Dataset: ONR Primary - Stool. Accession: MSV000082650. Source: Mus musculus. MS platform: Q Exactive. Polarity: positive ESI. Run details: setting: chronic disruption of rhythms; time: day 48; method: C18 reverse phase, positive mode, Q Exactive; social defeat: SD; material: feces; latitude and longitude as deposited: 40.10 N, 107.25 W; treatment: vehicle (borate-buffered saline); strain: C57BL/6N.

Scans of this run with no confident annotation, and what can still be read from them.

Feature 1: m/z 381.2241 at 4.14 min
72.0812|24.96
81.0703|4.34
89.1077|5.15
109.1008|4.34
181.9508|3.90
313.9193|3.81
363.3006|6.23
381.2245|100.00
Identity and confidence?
Ion formula probably C19H34NaO6+. This ion alone may not settle the call.

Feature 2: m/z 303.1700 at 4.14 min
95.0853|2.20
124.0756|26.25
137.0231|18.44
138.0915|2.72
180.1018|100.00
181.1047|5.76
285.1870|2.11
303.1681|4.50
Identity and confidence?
Ion formula probably C17H23N2O3+.
Annotated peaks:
  303.1681 precursor
  180.1018 C10H14NO2+
  137.0231 C7H5O3+
  124.0756 C7H10NO+

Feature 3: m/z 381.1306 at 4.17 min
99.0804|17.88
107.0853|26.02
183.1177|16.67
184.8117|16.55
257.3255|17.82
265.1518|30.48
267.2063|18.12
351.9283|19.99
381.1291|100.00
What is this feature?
Ion formula probably C20H22NaO6+.

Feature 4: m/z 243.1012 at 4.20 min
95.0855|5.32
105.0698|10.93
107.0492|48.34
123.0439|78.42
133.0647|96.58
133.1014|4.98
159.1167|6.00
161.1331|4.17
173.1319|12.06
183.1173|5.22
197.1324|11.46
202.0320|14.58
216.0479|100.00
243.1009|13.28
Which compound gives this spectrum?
[M+H]+ of C15H14O3, probably Equol, Oc1ccc(C2COc3cc(O)ccc3C2)cc1. Class: Isoflavonoids.
Ranked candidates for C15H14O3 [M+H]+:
  Equol, Oc1ccc(C2COc3cc(O)ccc3C2)cc1, p=0.86
  none of these, p=0.14
Annotated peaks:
  243.1009 precursor
  159.1167 C12H15+
  133.0647 C9H9O+
  123.0439 C7H7O2+
  107.0492 C7H7O+ hydroxybenzyl
  105.0698 C8H9+
  95.0855 C7H11+

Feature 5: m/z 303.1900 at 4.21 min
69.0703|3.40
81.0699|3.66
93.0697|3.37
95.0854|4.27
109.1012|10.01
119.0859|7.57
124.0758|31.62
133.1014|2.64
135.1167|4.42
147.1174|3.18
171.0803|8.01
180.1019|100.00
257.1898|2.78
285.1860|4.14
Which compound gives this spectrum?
Low-mass fragments fit 124.0758 C7H10NO+, 119.0859 C9H11+, 109.1012 C8H13+.

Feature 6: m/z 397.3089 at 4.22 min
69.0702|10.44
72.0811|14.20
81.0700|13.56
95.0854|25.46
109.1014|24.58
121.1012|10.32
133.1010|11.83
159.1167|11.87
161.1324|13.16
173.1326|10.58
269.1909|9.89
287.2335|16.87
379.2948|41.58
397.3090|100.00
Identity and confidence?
Low-mass fragments fit 173.1326 C13H17+, 161.1324 C12H17+, 159.1167 C12H15+, 133.1010 C10H13+, 121.1012 C9H13+, 109.1014 C8H13+, 95.0854 C7H11+, 81.0700 C6H9+, 72.0811 C4H10N+, 69.0702 C5H9+.

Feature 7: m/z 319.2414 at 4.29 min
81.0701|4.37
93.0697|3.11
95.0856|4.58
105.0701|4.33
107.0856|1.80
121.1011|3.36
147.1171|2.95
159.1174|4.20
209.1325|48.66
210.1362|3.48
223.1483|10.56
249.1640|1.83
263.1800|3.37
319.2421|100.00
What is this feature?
Ion formula probably C24H31+. The call may need more than this one scan.
Annotated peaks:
  319.2421 precursor
  263.1800 C20H23+
  223.1483 C17H19+
  209.1325 C16H17+
  159.1174 C12H15+
  147.1171 C11H15+
  121.1011 C9H13+
  105.0701 C8H9+
  95.0856 C7H11+
  93.0697 C7H9+
  81.0701 C6H9+

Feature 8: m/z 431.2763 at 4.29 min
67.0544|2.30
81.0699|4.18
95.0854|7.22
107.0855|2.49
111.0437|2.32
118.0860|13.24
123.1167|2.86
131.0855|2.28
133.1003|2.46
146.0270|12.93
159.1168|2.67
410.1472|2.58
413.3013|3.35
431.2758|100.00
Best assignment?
Ion formula probably C24H40NaO5+. This ion alone may not settle the call.
Annotated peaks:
  431.2758 precursor
  159.1168 C12H15+
  133.1003 C10H13+
  131.0855 C10H11+
  123.1167 C9H15+
  111.0437 C6H7O2+
  107.0855 C8H11+
  95.0854 C7H11+
  81.0699 C6H9+
  67.0544 C5H7+

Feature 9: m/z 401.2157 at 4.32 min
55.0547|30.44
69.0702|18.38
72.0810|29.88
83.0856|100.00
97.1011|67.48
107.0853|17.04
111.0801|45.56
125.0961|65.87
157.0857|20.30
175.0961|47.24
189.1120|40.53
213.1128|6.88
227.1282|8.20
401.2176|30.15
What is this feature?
Ion formula probably C20H33O8+.
Annotated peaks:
  401.2176 precursor
  227.1282 C12H19O4+
  213.1128 C11H17O4+
  189.1120 C9H17O4+
  175.0961 C8H15O4+
  157.0857 C8H13O3+
  125.0961 C8H13O+
  111.0801 C7H11O+
  107.0853 C8H11+
  97.1011 C7H13+
  83.0856 C6H11+
  69.0702 C5H9+
  55.0547 C4H7+

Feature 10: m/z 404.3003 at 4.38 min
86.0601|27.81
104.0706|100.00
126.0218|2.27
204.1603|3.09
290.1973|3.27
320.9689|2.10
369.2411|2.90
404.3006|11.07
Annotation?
A weak lead: CAR 14:0;O2, C21H41NO6, [M+H]+. A better scan would help confirm this.
Annotated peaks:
  404.3006 precursor
  104.0706 C4H10NO2+
  86.0601 C4H8NO+

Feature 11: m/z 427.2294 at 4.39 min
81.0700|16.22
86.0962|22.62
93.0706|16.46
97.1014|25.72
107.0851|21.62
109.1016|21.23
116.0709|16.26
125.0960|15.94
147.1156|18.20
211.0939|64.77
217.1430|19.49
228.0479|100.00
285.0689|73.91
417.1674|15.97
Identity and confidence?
Low-mass fragments fit 125.0960 C8H13O+, 116.0709 C5H10NO2+, 109.1016 C8H13+, 107.0851 C8H11+, 97.1014 C7H13+, 93.0706 C7H9+, 86.0962 C5H12N+, 81.0700 C6H9+. Possible markers: 86.0962 (leucine or isoleucine immonium).

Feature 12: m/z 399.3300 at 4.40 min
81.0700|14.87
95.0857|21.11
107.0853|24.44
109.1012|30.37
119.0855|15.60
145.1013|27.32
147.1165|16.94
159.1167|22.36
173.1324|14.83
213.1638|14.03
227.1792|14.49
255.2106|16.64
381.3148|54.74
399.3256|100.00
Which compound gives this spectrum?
Low-mass fragments fit 173.1324 C13H17+, 159.1167 C12H15+, 147.1165 C11H15+, 145.1013 C11H13+, 119.0855 C9H11+, 109.1012 C8H13+, 107.0853 C8H11+, 95.0857 C7H11+, 81.0700 C6H9+.

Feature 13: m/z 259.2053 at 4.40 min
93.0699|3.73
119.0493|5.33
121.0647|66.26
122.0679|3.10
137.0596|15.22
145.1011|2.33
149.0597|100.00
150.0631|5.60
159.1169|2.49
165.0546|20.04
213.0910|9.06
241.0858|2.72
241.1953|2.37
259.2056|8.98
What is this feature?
Ion formula probably C18H27O+. Some main peaks are unassigned, so the spectrum may be mixed.

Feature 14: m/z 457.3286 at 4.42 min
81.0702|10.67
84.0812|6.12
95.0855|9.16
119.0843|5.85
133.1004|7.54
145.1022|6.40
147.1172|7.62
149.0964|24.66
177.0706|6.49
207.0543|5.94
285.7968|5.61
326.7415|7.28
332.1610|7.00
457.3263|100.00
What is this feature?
Low-mass fragments fit 149.0964 C10H13O+, 147.1172 C11H15+, 95.0855 C7H11+, 84.0812 C5H10N+, 81.0702 C6H9+. Possible markers: 84.0812 (lysine or pipecolate immonium).

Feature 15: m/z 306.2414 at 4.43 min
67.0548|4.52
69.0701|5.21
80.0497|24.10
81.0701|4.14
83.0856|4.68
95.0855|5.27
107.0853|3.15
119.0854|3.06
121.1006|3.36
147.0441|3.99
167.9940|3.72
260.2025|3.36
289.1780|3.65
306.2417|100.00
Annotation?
Ion formula probably C19H32NO2+.
Annotated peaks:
  306.2417 precursor
  147.0441 C9H7O2+
  121.1006 C9H13+
  119.0854 C9H11+
  107.0853 C8H11+
  95.0855 C7H11+
  83.0856 C6H11+
  81.0701 C6H9+
  80.0497 C5H6N+
  69.0701 C5H9+
  67.0548 C5H7+

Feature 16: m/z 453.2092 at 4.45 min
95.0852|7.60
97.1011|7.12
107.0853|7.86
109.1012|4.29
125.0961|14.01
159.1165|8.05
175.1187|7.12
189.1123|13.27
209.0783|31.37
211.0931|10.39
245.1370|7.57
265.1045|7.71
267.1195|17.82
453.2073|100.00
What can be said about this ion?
Low-mass fragments fit 159.1165 C12H15+, 125.0961 C8H13O+, 109.1012 C8H13+, 107.0853 C8H11+, 97.1011 C7H13+, 95.0852 C7H11+. Tentative formulas, best first: C21H34NaO9+, score 0.19.

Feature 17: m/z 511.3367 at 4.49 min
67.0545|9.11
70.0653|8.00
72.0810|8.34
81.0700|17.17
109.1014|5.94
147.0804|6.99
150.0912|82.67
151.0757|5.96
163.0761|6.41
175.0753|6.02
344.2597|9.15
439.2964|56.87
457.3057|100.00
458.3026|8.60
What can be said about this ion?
C27H47N2O7+; most likely C27H46N2O7 as [M+H]+. No structure assigned.
Annotated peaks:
  457.3057 C27H41N2O4+
  439.2964 C27H39N2O3+
  344.2597 C22H34NO2+
  175.0753 C11H11O2+
  163.0761 C10H11O2+
  151.0757 C9H11O2+
  150.0912 C9H12NO+
  147.0804 C10H11O+
  109.1014 C8H13+
  81.0700 C6H9+
  72.0810 C4H10N+
  70.0653 C4H8N+
  67.0545 C5H7+

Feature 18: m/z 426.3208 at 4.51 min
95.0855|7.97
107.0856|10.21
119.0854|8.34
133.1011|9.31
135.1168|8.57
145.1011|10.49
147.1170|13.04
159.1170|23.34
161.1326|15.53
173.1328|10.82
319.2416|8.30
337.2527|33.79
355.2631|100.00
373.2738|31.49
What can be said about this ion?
[M+NH4]+ of C24H40O5, probably Muricholic acid, CC(CCC(=O)O)C1CCC2C3C(O)C(O)C4CC(O)CCC4(C)C3CCC12C. Class: Steroids and steroid derivatives.
Ranked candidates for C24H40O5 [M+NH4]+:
  Muricholic acid, CC(CCC(=O)O)C1CCC2C3C(O)C(O)C4CC(O)CCC4(C)C3CCC12C, p=0.73
  CC(CCC(=O)O)C1CCC2C3C(O)CC4CC(O)CCC4(C)C3C(O)CC12C, p=0.05
  none of these, p=0.22
Annotated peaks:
  373.2738 C24H37O3+
  355.2631 C24H35O2+
  337.2527 C24H33O+
  173.1328 C13H17+
  161.1326 C12H17+
  159.1170 C12H15+
  147.1170 C11H15+
  145.1011 C11H13+
  135.1168 C10H15+
  133.1011 C10H13+
  119.0854 C9H11+
  107.0856 C8H11+
  95.0855 C7H11+

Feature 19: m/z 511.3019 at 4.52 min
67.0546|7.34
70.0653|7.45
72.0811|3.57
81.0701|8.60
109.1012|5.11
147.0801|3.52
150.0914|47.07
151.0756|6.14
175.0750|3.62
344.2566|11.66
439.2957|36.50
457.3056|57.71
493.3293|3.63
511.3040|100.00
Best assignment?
Low-mass fragments fit 151.0756 C9H11O2+, 150.0914 C9H12NO+, 109.1012 C8H13+, 81.0701 C6H9+, 72.0811 C4H10N+, 70.0653 C4H8N+, 67.0546 C5H7+.

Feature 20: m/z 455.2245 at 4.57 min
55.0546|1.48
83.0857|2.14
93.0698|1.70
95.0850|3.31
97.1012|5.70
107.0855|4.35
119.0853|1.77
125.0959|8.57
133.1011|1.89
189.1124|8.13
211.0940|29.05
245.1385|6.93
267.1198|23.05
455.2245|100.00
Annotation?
Ion formula probably C21H36NaO9+.
Annotated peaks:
  455.2245 precursor
  267.1198 C12H20NaO5+
  245.1385 C12H21O5+
  211.0940 C9H16NaO4+
  189.1124 C9H17O4+
  133.1011 C10H13+
  125.0959 C8H13O+
  119.0853 C9H11+
  107.0855 C8H11+
  97.1012 C7H13+
  95.0850 C7H11+
  93.0698 C7H9+
  83.0857 C6H11+
  55.0546 C4H7+

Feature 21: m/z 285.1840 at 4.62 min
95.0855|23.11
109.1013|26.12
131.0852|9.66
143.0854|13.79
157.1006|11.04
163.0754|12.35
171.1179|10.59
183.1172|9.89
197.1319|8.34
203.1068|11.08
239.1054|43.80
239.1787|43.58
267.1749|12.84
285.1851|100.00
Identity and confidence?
Composition C19H25O2+; not identified further.
Annotated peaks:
  285.1851 precursor
  267.1749 C19H23O+
  239.1787 C18H23+
  203.1068 C13H15O2+
  197.1319 C15H17+
  183.1172 C14H15+
  163.0754 C10H11O2+
  157.1006 C12H13+
  143.0854 C11H11+
  131.0852 C10H11+
  109.1013 C8H13+
  95.0855 C7H11+

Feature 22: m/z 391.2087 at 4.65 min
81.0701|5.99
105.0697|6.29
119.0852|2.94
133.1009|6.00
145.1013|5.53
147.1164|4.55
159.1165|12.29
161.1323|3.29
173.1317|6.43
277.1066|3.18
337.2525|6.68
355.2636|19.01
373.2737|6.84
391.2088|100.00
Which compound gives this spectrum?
Low-mass fragments fit 173.1317 C13H17+, 161.1323 C12H17+, 159.1165 C12H15+, 147.1164 C11H15+, 145.1013 C11H13+, 133.1009 C10H13+, 119.0852 C9H11+, 105.0697 C8H9+, 81.0701 C6H9+.

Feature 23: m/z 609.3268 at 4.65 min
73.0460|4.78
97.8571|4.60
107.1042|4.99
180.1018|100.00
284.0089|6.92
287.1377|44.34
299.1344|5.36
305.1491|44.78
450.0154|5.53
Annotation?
C33H45N4O7+; most likely C33H44N4O7 as [M+H]+. No structure assigned.
Ranked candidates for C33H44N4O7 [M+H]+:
  CCC1=C(C)C(Cc2[nH]c(Cc3[nH]c(CC4NC(=O)C(C)=C4CCO)c(C)c3CCC(=O)O)c(CCC(=O)O)c2C)NC1=O, p=0.13
  none of these, p=0.87
Annotated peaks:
  305.1491 C16H21N2O4+
  299.1344 C12H19N4O5+
  287.1377 C16H19N2O3+
  180.1018 C10H14NO2+

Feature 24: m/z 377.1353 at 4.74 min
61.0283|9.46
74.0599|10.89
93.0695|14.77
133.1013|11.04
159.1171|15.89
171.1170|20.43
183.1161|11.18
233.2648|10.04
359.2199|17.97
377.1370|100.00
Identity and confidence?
Composition C21H22NaO5+; not identified further. A better scan would help confirm this.
Ranked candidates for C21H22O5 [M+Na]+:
  isoxanthohumol, COc1cc(O)c(CC=C(C)C)c2c1C(=O)CC(c1ccc(O)cc1)O2, p=0.24
  6-Methyl-8-prenylnaringenin, CC(C)=CCc1c(O)c(C)c(O)c2c1OC(c1ccc(O)cc1)CC2=O, p=0.04
  none of these, p=0.72
Annotated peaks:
  377.1370 precursor
  183.1161 C14H15+
  171.1170 C13H15+
  159.1171 C12H15+
  133.1013 C10H13+
  93.0695 C7H9+
  61.0283 C2H5O2+

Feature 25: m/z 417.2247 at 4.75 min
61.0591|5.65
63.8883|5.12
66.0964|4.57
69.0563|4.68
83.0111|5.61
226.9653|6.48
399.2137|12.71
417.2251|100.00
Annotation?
Ion formula probably C22H34NaO6+.

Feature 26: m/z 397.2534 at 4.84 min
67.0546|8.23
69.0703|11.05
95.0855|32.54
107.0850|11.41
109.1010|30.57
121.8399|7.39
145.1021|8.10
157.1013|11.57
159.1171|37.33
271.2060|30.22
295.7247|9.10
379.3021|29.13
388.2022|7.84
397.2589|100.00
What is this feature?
Low-mass fragments fit 159.1171 C12H15+, 157.1013 C12H13+, 109.1010 C8H13+, 107.0850 C8H11+, 95.0855 C7H11+, 69.0703 C5H9+, 67.0546 C5H7+.

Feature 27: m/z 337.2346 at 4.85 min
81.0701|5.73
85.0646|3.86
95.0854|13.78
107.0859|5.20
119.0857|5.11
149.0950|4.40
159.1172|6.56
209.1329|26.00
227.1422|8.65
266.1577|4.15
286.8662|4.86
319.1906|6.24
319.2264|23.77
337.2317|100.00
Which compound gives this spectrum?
Low-mass fragments fit 119.0857 C9H11+, 107.0859 C8H11+, 95.0854 C7H11+, 85.0646 C5H9O+, 81.0701 C6H9+.

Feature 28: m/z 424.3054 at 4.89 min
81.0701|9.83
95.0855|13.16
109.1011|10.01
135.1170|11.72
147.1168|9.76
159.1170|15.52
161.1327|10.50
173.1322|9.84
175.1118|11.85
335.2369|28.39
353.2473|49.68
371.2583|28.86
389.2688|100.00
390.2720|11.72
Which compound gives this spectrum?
Likely CC(CCC(=O)O)C1CCC2C3C(=O)C(O)C4CC(O)CCC4(C)C3CCC12C or a close isomer (C24H38O5, [M+NH4]+). Class: Steroids and steroid derivatives.
Ranked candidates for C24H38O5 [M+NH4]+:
  CC(CCC(=O)O)C1CCC2C3C(=O)C(O)C4CC(O)CCC4(C)C3CCC12C, p=0.14
  none of these, p=0.86
Annotated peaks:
  389.2688 C24H37O4+
  371.2583 C24H35O3+
  353.2473 C24H33O2+
  335.2369 C24H31O+
  175.1118 C12H15O+
  173.1322 C13H17+
  161.1327 C12H17+
  159.1170 C12H15+
  147.1168 C11H15+
  135.1170 C10H15+
  109.1011 C8H13+
  95.0855 C7H11+
  81.0701 C6H9+

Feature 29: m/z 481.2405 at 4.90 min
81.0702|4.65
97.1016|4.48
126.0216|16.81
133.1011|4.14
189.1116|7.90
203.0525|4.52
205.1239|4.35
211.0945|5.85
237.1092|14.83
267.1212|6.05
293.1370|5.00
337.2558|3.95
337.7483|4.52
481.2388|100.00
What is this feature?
Low-mass fragments fit 133.1011 C10H13+, 97.1016 C7H13+, 81.0702 C6H9+.
